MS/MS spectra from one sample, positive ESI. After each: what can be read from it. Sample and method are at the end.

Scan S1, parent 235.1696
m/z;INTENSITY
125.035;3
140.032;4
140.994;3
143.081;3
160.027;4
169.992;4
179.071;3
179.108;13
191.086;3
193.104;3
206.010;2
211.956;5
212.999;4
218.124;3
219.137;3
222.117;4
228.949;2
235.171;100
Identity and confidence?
Likely formula C15H22O2 ([M+H]+, ion C15H23O2+). RT = 5.7 min

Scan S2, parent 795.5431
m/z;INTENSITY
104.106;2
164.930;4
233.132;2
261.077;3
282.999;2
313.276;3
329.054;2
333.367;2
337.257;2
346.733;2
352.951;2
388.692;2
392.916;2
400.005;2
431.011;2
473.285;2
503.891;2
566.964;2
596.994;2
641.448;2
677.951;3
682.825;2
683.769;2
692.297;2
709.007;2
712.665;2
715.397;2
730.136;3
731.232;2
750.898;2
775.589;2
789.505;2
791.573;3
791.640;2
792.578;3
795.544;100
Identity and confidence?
Tentative composition C39H80NaO14+. This ion alone may not settle the call. RT = 5.6 min

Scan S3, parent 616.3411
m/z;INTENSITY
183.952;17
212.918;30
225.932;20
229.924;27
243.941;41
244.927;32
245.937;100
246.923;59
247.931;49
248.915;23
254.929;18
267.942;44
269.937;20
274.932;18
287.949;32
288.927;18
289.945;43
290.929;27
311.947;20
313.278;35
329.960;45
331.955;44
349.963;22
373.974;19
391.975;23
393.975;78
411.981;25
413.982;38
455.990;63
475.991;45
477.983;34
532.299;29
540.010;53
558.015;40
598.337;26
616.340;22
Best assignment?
Tentative composition C27H55NO12P+. This scan alone may not settle the call. Much of the strong signal is not assigned to this ion. RT = 5.7 min

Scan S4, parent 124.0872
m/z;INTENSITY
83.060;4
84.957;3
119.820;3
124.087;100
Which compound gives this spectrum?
Ion formula C6H10N3+; adduct and structure open. This scan alone may not settle the call. RT = 5.4 min

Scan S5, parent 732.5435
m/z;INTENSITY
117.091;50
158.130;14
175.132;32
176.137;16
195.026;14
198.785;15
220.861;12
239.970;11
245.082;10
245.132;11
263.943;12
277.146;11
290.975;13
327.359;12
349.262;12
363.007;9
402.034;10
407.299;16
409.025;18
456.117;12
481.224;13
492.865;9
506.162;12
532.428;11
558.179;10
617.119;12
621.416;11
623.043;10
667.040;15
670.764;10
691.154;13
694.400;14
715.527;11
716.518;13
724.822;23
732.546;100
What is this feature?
Tentative composition C36H78NO13+. This scan alone may not settle the call. RT = 5.4 min

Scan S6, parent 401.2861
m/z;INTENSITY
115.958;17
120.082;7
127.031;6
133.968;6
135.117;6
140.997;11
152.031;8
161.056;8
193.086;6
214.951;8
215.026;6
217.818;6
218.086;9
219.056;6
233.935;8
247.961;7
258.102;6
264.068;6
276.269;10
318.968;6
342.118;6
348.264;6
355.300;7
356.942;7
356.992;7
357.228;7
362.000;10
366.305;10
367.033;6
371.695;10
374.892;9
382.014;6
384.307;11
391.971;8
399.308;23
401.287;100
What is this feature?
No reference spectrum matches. No confident formula. By mass alone: 135.117 C10H15+, 120.082 C8H10N+. RT = 5.5 min

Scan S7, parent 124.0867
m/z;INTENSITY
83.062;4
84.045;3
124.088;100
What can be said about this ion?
Tentative composition C6H10N3+. This scan alone may not settle the call. RT = 5.6 min

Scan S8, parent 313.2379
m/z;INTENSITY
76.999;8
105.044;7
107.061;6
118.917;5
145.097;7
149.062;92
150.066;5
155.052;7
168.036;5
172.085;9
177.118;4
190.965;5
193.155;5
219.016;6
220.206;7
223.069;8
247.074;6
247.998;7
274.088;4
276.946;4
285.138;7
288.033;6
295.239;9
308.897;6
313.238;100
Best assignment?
Tentative composition C18H33O4+. This scan alone may not settle the call. RT = 5.5 min

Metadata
Source: Homo sapiens
Mass spectrometer: impact
Sample: time: day 12; method: C18 reverse phase, ESI positive, Maxis Impact HD; clinical group: healthy; extract: ethanol-water (9:1); material: feces
Title: Malawi Legume Study
Keywords: Stool, metabolomics
MassIVE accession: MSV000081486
